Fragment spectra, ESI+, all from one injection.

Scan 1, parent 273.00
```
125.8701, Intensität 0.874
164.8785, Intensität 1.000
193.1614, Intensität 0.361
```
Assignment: Reads as inorganic or metal-containing ion. Confidence 0.80. tR 16.1 min.

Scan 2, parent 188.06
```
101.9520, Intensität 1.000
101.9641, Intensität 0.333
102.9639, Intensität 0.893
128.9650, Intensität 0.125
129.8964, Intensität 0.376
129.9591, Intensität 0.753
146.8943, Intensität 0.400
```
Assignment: Reads as inorganic or metal-containing ion. This scan alone may not settle the call. Confidence 0.78. tR 16.1 min.

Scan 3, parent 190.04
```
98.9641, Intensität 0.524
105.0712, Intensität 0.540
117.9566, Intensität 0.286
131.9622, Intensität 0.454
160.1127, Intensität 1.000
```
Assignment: Reads as inorganic or metal-containing ion. This scan alone may not settle the call. Confidence 0.78. tR 16.1 min.

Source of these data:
Organism: Mus musculus
Instrument: ABI Sciex 5600 TripleTOF
Material: serum
Treatment: none (chow diet)
Genotype: Ahr heterozygous (Ahr+/-)
Run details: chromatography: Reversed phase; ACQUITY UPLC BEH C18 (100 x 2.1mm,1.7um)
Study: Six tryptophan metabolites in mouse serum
